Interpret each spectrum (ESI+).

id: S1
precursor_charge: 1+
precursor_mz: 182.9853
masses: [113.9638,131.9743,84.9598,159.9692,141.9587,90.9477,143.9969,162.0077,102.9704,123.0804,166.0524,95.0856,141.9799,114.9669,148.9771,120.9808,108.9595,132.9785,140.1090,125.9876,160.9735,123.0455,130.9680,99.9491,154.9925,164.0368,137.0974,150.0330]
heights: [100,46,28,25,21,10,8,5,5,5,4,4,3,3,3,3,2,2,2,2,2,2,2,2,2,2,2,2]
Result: Likely inorganic or metal-containing ion. Confidence 0.80. Observed at 1.8 min.

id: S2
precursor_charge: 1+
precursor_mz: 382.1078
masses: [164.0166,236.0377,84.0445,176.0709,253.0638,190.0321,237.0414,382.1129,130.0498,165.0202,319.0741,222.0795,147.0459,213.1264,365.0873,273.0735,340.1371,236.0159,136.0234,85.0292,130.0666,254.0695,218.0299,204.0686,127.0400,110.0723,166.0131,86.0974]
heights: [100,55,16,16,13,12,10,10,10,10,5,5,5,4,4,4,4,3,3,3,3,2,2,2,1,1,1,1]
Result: Tentative composition C16H20N3O6S+. Confidence 0.50. Observed at 1.8 min.
Annotated peaks: 84.0445: C4H6NO+; 130.0498: C5H8NO3+; 164.0166: C8H6NOS+; 176.0709: C10H10NO2+; 190.0321: C10H8NOS+; 222.0795: C8H16NO4S+; 236.0377: C11H10NO3S+; 253.0638: C11H13N2O3S+; 319.0741: C15H15N2O4S+ loss of CH5NO2

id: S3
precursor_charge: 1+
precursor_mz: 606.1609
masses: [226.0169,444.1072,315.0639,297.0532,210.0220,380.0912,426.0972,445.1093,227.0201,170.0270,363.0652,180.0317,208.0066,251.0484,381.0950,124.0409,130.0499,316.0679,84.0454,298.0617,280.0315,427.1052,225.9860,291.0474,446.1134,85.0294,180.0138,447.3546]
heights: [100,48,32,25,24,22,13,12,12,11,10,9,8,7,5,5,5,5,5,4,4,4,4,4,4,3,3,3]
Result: Tentative composition C23H32N3O14S+. Confidence 0.72. Observed at 1.8 min.
Annotated peaks: 84.0454: C4H6NO+; 130.0499: C5H8NO3+; 170.0270: C7H8NO2S+; 208.0066: C9H6NO3S+; 210.0220: C9H8NO3S+; 226.0169: C9H8NO4S+; 380.0912: C16H18N3O6S+; 426.0972: C17H20N3O8S+; 444.1072: C17H22N3O9S+

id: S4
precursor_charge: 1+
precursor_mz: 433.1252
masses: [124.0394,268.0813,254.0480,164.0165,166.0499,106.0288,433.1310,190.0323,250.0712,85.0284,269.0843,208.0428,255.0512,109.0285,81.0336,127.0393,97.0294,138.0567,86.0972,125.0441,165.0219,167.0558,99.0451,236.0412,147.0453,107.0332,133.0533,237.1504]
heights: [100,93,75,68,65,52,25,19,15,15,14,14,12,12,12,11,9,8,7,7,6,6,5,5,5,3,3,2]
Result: Fragments with one fitting formula: 127.0393 C6H7O3+, 99.0451 C5H7O2+, 97.0294 C5H5O2+, 86.0972 C5H12N+, 85.0284 C4H5O2+. Observed at 1.8 min.

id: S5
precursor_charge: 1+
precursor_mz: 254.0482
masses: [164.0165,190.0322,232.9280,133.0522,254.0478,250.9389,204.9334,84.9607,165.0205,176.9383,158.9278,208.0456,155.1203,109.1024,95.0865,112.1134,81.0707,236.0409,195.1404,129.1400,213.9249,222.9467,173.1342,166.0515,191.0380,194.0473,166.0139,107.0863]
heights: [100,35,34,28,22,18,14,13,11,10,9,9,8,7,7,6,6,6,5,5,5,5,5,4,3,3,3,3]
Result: Losses from the precursor: CH2O2 + H2O to 190.0322. Fragments with one fitting formula: 95.0865 C7H11+, 81.0707 C6H9+. Observed at 1.8 min.

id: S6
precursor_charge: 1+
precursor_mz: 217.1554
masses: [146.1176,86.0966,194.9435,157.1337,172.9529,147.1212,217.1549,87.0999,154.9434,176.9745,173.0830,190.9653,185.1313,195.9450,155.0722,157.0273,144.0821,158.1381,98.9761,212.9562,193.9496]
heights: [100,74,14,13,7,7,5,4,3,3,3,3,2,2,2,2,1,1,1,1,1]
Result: Ion C10H21N2O3+, likely [M+H]+ of C10H20N2O3; structure open. Likely class: Carboxylic acids and derivatives. A better scan would help confirm this. Confidence 0.91. Observed at 1.8 min.
Annotated peaks: 86.0966: C5H12N+; 146.1176: C7H16NO2+ loss of C3H5NO; 157.1337: C8H17N2O+ loss of C2H4O2; 217.1549: C10H21N2O3+ (precursor)

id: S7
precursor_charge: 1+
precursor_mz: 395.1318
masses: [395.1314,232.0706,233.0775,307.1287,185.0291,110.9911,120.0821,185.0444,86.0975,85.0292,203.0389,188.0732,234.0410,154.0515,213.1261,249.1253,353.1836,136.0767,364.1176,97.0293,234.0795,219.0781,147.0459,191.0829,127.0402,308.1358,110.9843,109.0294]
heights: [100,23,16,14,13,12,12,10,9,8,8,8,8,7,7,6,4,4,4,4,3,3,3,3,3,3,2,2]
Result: Losses from the precursor: C6H10O5 to 233.0775. Fragments with one fitting formula: 136.0767 C8H10NO+, 109.0294 C6H5O2+, 97.0293 C5H5O2+, 86.0975 C5H12N+, 85.0292 C4H5O2+. Commonly read as 136.0767 (tyrosine immonium), 86.0975 (leucine or isoleucine immonium), though other structures fit. Observed at 1.8 min.

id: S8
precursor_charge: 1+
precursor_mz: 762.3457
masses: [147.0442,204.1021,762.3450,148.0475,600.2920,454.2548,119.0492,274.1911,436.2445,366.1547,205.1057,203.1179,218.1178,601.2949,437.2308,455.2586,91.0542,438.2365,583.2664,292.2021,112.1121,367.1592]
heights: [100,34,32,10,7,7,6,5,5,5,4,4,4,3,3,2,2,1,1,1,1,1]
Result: Ion C37H52N3O14+, likely [M+H]+ of C37H51N3O14; structure open. Confidence 0.86. Observed at 1.8 min.
Structure candidates for C37H51N3O14 [M+H]+, most likely first: O=C(C=Cc1ccc(OC2OC(CO)C(O)C(O)C2O)cc1)NCCCCNCCCNC(=O)C=Cc1ccc(OC2OC(CO)C(O)C(O)C2O)cc1 (in silico): 0.13; something else: 0.87
Annotated peaks: 119.0492: C8H7O+; 147.0442: C9H7O2+; 203.1179: C12H15N2O+; 204.1021: C12H14NO2+; 274.1911: C16H24N3O+; 366.1547: C18H24NO7+; 436.2445: C22H34N3O6+; 454.2548: C22H36N3O7+; 600.2920: C31H42N3O9+; 762.3450: C37H52N3O14+ (precursor)

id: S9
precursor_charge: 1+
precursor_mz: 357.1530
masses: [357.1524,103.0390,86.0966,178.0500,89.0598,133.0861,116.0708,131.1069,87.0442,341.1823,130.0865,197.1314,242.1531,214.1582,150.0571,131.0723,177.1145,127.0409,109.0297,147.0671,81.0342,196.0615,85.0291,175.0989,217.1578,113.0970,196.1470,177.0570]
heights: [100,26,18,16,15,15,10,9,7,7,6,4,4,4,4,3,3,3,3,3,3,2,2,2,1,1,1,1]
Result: Fragments with one fitting formula: 116.0708 C5H10NO2+, 113.0970 C7H13O+, 103.0390 C4H7O3+, 89.0598 C4H9O2+, 87.0442 C4H7O2+, 86.0966 C5H12N+, 85.0291 C4H5O2+, 81.0342 C5H5O+. Commonly read as 89.0598 (polyethylene glycol unit), 86.0966 (leucine or isoleucine immonium), though other structures fit. Observed at 1.8 min.

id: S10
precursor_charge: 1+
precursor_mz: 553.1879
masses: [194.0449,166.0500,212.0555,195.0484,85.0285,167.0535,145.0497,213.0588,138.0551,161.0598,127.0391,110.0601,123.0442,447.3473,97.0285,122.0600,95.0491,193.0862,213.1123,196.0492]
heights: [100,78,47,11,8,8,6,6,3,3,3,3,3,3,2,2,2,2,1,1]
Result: Tentatively DIBOA dihexose, COc1ccc2c(c1)OC(OC1OC(CO)C(O)C(OC3OC(CO)C(O)C(O)C3O)C1O)C(=O)N2O or a related isomer (C21H29NO15, [M+NH4]+). Likely class: Benzoxazines. Confidence 0.53. Observed at 1.8 min.
Structure candidates for C21H29NO15 [M+NH4]+, most likely first: DIBOA dihexose, COc1ccc2c(c1)OC(OC1OC(CO)C(O)C(OC3OC(CO)C(O)C(O)C3O)C1O)C(=O)N2O: 0.26; COc1ccc2c(c1)OC(OC1OC(CO)C(O)C(O)C1O)C(=O)N2OC1OC(CO)C(O)C(O)C1O: 0.13; COc1ccc2c(c1)OC(OC1OC(COC3OC(CO)C(O)C(O)C3O)C(O)C(O)C1O)C(=O)N2O (in silico): 0.05; COc1ccc2c(c1)OC(OC1OC(CO)C(OC3OC(CO)C(O)C(O)C3O)C(O)C1O)C(=O)N2O (in silico): 0.03; DIMBOA + O-Hex-Hex, COc1ccc2c(c1)OC(OC1OC(CO)C(O)C(O)C1OC1OC(CO)C(O)C(O)C1O)C(=O)N2O (in silico): 0.03; something else: 0.50
Annotated peaks: 85.0285: C4H5O2+; 145.0497: C6H9O4+; 166.0500: C8H8NO3+; 194.0449: C9H8NO4+; 212.0555: C9H10NO5+

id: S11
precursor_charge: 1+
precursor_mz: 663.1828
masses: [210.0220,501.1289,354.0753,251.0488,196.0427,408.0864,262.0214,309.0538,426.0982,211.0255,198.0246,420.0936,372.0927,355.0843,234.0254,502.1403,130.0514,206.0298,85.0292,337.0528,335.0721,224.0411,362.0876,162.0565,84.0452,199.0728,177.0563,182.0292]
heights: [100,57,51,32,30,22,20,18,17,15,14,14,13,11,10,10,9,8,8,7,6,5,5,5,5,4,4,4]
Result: Tentative composition C25H35N4O15S+. Confidence 0.81. Observed at 1.8 min.
Annotated peaks: 84.0452: C4H6NO+; 85.0292: C4H5O2+; 182.0292: C4H8NO7+; 196.0427: C9H10NO2S+; 198.0246: C4H8NO8+; 206.0298: C6H8NO7+; 210.0220: C9H8NO3S+; 224.0411: C6H10NO8+; 234.0254: C7H8NO8+; 501.1289: C19H25N4O10S+; 502.1403: C21H28NO11S+

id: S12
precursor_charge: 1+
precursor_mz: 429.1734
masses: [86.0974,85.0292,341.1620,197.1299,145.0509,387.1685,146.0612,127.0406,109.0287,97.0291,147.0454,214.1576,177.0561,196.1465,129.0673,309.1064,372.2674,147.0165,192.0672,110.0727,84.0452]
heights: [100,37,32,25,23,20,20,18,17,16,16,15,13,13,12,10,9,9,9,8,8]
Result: Fragments with one fitting formula: 97.0291 C5H5O2+, 86.0974 C5H12N+, 85.0292 C4H5O2+, 84.0452 C4H6NO+. Commonly read as 86.0974 (leucine or isoleucine immonium), though other structures fit. Observed at 1.8 min.

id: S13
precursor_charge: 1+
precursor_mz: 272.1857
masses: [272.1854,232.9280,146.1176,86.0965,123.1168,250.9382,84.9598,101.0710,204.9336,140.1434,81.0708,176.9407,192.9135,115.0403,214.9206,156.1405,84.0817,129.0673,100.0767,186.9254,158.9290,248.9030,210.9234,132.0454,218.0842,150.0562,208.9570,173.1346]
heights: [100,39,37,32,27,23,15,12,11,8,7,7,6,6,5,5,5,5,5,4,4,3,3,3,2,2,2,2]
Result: Tentative composition C14H26NO4+. Observed at 1.9 min.

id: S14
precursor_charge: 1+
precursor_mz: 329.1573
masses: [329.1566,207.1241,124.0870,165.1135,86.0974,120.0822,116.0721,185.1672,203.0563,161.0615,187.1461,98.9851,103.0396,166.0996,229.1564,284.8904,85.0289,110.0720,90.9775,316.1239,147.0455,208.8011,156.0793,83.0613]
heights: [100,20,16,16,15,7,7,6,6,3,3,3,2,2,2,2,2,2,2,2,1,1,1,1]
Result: Fragments with one fitting formula: 103.0396 C4H7O3+, 86.0974 C5H12N+, 85.0289 C4H5O2+, 83.0613 C4H7N2+. Commonly read as 86.0974 (leucine or isoleucine immonium), though other structures fit. Observed at 1.9 min.

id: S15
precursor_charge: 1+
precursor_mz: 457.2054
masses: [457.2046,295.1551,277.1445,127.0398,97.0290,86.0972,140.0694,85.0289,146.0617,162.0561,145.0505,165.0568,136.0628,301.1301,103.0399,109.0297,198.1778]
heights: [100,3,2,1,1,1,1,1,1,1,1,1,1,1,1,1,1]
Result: Fragments with one fitting formula: 127.0398 C6H7O3+, 103.0399 C4H7O3+, 97.0290 C5H5O2+, 86.0972 C5H12N+, 85.0289 C4H5O2+. Commonly read as 86.0972 (leucine or isoleucine immonium), though other structures fit. Observed at 1.9 min.

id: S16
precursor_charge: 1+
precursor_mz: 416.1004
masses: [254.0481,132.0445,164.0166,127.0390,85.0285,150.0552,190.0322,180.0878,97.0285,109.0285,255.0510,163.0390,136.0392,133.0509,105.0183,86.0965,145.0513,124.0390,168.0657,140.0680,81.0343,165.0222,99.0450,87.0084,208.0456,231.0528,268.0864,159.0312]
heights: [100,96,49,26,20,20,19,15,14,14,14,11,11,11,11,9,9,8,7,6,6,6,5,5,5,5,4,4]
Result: Candidate ion formulas, none certain: C17H22NO9S+ (93% of fragment height). Losses from the precursor: C6H10O5 to 254.0481. Fragments with one fitting formula: 105.0183 C3H5O4+, 99.0450 C5H7O2+, 87.0084 C3H3O3+, 86.0965 C5H12N+, 85.0285 C4H5O2+, 81.0343 C5H5O+. Observed at 1.9 min.

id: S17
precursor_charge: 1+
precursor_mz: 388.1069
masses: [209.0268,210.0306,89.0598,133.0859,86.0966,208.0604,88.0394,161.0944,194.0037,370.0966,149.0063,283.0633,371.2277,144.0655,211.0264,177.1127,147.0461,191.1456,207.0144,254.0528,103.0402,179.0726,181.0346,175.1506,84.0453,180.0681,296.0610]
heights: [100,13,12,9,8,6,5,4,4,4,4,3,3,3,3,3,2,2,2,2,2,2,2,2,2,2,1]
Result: Fragments with one fitting formula: 89.0598 C4H9O2+, 88.0394 C3H6NO2+, 86.0966 C5H12N+. Observed at 1.9 min.

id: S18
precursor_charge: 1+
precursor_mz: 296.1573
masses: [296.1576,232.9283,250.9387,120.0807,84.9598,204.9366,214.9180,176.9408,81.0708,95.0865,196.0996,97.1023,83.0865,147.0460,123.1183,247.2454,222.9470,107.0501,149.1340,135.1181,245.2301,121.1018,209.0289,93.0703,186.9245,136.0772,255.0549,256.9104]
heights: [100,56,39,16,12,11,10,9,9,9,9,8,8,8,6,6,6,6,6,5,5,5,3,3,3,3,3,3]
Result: Tentative composition C12H23N3NaO4+. This ion alone may not settle the call. Observed at 1.9 min.

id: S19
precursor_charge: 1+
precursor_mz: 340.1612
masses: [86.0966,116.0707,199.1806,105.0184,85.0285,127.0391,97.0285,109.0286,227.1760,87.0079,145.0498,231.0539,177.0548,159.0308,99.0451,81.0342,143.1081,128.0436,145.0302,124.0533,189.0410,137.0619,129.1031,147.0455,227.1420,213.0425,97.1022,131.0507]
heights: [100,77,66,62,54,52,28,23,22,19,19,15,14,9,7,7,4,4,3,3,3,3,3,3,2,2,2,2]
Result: Composition C13H26NO9+; not identified further. A better scan would help confirm this. Confidence 0.92. Observed at 1.9 min.
Annotated peaks: 81.0342: C5H5O+; 85.0285: C4H5O2+; 87.0079: C3H3O3+; 97.0285: C5H5O2+; 99.0451: C5H7O2+; 105.0184: C3H5O4+; 109.0286: C6H5O2+; 127.0391: C6H7O3+; 145.0498: C6H9O4+; 177.0548: C10H9O3+

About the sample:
Sample origin: Zea mays
MS platform: Q-Exactive
Preparation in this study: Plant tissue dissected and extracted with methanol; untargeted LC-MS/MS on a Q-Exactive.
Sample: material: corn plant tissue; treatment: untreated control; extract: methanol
Data set: Corn-Bacillus Interaction V
MassIVE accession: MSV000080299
